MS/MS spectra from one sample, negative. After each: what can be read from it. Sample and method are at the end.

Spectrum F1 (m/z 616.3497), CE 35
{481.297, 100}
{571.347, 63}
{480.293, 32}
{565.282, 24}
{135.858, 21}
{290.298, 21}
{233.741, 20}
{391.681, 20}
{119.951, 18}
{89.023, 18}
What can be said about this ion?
Ranked ion formulas (unconfirmed): C34H50NO9- (59% of fragment height); C31H54NO9S- (66% of fragment height). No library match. Eluted at 1.5 min.

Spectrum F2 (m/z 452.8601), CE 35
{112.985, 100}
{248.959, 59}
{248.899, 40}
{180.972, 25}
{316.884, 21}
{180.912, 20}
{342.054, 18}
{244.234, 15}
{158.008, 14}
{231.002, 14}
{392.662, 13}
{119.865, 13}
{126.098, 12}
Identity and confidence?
Likely inorganic or metal-containing ion. Estimated probability 0.80. The spectrum may be mixed. Eluted at 1.5 min.

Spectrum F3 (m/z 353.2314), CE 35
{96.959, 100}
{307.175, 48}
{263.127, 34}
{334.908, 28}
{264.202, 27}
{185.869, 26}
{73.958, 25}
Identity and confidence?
Composition C20H33O5-; not identified further. A better scan would help confirm this. The spectrum may be mixed. Eluted at 1.8 min.

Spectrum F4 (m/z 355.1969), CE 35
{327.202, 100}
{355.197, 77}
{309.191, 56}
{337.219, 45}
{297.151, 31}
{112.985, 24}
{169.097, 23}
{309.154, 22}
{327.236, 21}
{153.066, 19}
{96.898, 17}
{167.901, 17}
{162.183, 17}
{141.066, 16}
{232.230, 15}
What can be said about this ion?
Losses from the precursor: CO to 327.202, CH2O2 to 309.191. No confident formula. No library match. The spectrum may be mixed. Eluted at 1.8 min.

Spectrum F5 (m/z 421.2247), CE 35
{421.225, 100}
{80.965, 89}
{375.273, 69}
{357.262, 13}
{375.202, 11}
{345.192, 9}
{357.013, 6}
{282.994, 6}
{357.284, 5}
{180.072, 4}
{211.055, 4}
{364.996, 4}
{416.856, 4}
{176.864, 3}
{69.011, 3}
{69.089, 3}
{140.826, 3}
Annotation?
Likely Docusate, CCCCC(CC)COC(=O)CC(C(=O)OCC(CC)CCCC)S(=O)(=O)O or a close isomer (C20H38O7S, [M-H]-). Class: Fatty Acyls. A better scan would help confirm this. Estimated probability 0.73. The spectrum may be mixed. Eluted at 1.8 min.
Fragment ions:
  421.225 C20H37O7S- precursor
  357.262 C20H37O5- (O2S lost)
  345.192 C17H29O7- (C3H8S lost)
  80.965 HO3S-
Ranked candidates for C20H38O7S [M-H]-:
  Docusate, CCCCC(CC)COC(=O)CC(C(=O)OCC(CC)CCCC)S(=O)(=O)O (0.46)
  1,4-dioctoxy-1,4-dioxobutane-2-sulfonic acid, CCCCCCCCOC(=O)CC(C(=O)OCCCCCCCC)S(=O)(=O)O (0.09)
  CC(COC(=O)CC(C(=O)OCC(C)CC(C)(C)C)S(=O)(=O)O)CC(C)(C)C (0.06)
  1,4-di(octan-3-yloxy)-1,4-dioxobutane-2-sulfonic acid, CCCCCC(CC)OC(=O)CC(C(=O)OC(CC)CCCCC)S(=O)(=O)O (0.04)
  2,3-bis(2-ethylhexyl)-2-sulfobutanedioic acid, CCCCC(CC)CC(C(=O)O)C(CC(CC)CCCC)(C(=O)O)S(=O)(=O)O (0.03)
  none of these (0.32)

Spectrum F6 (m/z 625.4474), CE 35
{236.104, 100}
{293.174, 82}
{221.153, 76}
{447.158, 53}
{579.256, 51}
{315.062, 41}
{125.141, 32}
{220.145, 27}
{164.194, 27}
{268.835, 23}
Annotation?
Ion formula probably C36H63O8-. The selected precursor is its M+2 isotope peak. Estimated probability 0.52. Eluted at 1.5 min.

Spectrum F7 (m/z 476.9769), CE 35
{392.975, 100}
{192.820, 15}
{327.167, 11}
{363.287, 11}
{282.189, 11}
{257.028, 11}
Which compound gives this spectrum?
Likely inorganic or metal-containing ion. A better scan would help confirm this. Estimated probability 0.78. Eluted at 1.8 min.

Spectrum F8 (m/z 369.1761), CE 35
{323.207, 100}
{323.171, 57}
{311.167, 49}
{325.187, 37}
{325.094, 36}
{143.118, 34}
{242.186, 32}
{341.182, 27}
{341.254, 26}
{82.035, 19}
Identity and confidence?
Losses from the precursor: CO2 to 325.187, CH2O2 to 323.171. No confident formula. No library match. The spectrum may be mixed. Eluted at 1.8 min.

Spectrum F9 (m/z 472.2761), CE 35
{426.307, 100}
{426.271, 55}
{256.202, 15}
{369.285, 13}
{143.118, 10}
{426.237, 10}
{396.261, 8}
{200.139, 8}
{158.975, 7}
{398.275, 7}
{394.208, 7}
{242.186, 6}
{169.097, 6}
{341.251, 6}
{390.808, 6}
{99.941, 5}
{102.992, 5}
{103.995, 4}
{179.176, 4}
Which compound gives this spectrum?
Ion formula probably C21H38N5O7-. A better scan would help confirm this. Much of the strong signal is not assigned to this ion. The spectrum may be mixed. Eluted at 1.8 min.

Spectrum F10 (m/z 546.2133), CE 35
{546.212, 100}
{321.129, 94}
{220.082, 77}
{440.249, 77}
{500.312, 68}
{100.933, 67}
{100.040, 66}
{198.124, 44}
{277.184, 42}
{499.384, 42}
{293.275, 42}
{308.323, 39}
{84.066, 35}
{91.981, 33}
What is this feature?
Ion formula probably C19H36N3O15-. A better scan would help confirm this. Eluted at 1.8 min.

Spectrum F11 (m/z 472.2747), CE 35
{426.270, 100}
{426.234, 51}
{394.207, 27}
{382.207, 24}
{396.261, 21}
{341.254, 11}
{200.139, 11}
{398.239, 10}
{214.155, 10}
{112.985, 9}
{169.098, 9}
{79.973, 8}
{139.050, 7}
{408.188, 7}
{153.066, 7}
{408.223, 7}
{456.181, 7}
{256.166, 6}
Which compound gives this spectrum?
Ion formula probably C21H38N5O7-. A better scan would help confirm this. Estimated probability 0.90. The spectrum may be mixed. Eluted at 1.7 min.
Fragment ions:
  426.270 C20H36N5O5- (CH2O2 lost)
  426.234 C19H32N5O6- (C2H6O lost)
  408.223 C19H30N5O5- (C2H8O2 lost)
  398.239 C18H32N5O5- (C3H6O2 lost)
  396.261 C19H34N5O4- (C2H4O3 lost)
  394.207 C18H28N5O5- (C3H10O2 lost)
  382.207 C17H28N5O5- (C4H10O2 lost)
  341.254 C17H33N4O3-
  256.166 C12H22N3O3-
  214.155 C10H20N3O2-
  200.139 C9H18N3O2-
  169.098 C8H13N2O2-
  153.066 C7H9N2O2-
  139.050 C6H7N2O2-

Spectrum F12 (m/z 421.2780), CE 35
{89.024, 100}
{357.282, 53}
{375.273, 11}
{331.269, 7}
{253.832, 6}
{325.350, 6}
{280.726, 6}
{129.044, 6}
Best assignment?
Ranked ion formulas (unconfirmed): C25H41O3S- (70% of fragment height). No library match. The spectrum may be mixed. Eluted at 1.5 min.

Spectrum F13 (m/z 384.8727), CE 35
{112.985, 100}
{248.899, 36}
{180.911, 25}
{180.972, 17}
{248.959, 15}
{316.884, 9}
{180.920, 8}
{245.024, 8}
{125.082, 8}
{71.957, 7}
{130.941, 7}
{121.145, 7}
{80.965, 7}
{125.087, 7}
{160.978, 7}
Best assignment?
Likely inorganic or metal-containing ion. Estimated probability 0.80. The spectrum may be mixed. Eluted at 1.5 min.

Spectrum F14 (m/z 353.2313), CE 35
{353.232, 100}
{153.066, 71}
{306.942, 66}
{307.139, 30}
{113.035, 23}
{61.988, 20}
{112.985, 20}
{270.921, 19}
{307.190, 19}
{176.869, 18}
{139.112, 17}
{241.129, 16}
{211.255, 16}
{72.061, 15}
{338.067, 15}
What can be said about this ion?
Composition C20H33O5-; not identified further. A better scan would help confirm this. Much of the strong signal is not assigned to this ion. The spectrum may be mixed. Eluted at 1.7 min.

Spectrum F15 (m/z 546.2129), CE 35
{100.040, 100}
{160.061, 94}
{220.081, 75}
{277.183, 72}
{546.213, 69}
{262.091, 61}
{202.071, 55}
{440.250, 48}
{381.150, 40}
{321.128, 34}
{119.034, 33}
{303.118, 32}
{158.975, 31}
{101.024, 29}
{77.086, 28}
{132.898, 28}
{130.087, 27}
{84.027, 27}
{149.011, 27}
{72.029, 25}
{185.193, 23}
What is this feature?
Tentatively Glucosaminide, NC1C(OC2C(CO)OC(OC3C(CO)OC(O)C(N)C3O)C(N)C2O)OC(CO)C(O)C1O (C18H35N3O13, [M+HCOO]-). Estimated probability 0.70. Eluted at 1.8 min.
Fragment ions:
  546.213 C19H36N3O15- precursor
  381.150 C14H25N2O10-
  321.128 C12H21N2O8-
  303.118 C12H19N2O7-
  262.091 C10H16NO7-
  220.081 C8H14NO6-
  202.071 C8H12NO5-
  160.061 C6H10NO4-
  130.087 C6H12NO2-
  119.034 C4H7O4-
  101.024 C4H5O3-
  100.040 C4H6NO2-
Ranked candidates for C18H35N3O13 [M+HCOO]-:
  Glucosaminide, NC1C(OC2C(CO)OC(OC3C(CO)OC(O)C(N)C3O)C(N)C2O)OC(CO)C(O)C1O (0.70)
  Chitintriose, NC(C=O)C(O)C(OC1OC(CO)C(OC2OC(CO)C(O)C(O)C2N)C(O)C1N)C(O)CO (0.04)
  none of these (0.26)

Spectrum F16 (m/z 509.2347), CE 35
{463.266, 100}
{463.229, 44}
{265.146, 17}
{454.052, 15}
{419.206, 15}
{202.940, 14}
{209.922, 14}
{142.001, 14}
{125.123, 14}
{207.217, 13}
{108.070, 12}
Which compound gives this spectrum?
Losses from the precursor: CH2O2 to 463.229. No confident formula. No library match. The spectrum may be mixed. Eluted at 1.8 min.

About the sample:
Sample origin: Homo sapiens
MS platform: Obitrap ID-X Tribrid
Time: 790 days post-mortem
Material: tibial bone
Decomposition stage: Skeletonised
Clinical group: deceased body donor
Method: HILIC, negative ESI, metabolomics
Project: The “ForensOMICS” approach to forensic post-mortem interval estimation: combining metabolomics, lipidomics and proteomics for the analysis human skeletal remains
